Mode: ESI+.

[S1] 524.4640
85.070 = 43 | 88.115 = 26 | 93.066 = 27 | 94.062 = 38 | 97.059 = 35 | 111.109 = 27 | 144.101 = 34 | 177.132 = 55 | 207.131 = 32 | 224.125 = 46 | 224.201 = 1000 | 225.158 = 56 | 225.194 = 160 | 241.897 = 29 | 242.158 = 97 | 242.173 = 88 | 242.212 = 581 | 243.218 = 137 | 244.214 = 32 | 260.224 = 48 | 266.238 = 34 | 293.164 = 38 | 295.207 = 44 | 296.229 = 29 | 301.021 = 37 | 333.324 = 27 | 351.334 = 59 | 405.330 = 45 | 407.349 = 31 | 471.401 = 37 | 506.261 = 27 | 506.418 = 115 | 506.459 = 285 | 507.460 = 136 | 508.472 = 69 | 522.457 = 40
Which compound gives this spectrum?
Likely the lipid Cer 32:2;O3 (C32H61NO4, [M+H]+). Confidence 0.75. Elutes at 9.0 min.
Peaks: m/z 224.201 C14H26NO+ | m/z 242.173 C13H24NO3+ | m/z 242.212 C14H28NO2+ | m/z 260.224 C14H30NO3+ | m/z 506.459 C32H60NO3+ (H2O lost)

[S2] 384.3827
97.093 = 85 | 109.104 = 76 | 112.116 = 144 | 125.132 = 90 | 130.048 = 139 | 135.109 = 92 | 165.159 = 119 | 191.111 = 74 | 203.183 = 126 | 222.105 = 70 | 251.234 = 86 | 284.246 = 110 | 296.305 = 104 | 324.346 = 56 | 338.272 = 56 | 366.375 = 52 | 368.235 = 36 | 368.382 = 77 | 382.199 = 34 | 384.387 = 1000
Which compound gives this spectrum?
Tentative composition C24H50NO2+. Elutes at 9.0 min.

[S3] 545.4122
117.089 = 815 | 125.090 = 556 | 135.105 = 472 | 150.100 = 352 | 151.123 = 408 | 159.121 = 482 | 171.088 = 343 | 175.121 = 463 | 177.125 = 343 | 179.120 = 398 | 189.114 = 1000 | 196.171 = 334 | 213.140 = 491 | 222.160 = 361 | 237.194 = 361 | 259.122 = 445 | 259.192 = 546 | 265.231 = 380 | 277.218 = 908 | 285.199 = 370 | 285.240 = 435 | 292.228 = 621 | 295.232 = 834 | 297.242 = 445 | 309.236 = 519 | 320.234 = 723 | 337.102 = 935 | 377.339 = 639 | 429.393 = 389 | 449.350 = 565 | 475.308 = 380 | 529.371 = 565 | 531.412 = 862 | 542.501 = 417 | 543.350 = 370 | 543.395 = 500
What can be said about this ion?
Tentative composition C32H58NaO5+. This ion alone may not settle the call. Much of the strong signal is not assigned to this ion. Elutes at 9.0 min.

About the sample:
Organism or sample type: Homo sapiens
Instrument: maXis
Study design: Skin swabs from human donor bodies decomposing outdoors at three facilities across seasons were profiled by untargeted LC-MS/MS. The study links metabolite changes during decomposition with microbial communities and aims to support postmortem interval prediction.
Run details: clinical group: deceased; extract: 80% methanol; material: skin swab; method: reverse phase C18, positive ESI, maXis II; treatment: decomposition of donor body outdoors
Title: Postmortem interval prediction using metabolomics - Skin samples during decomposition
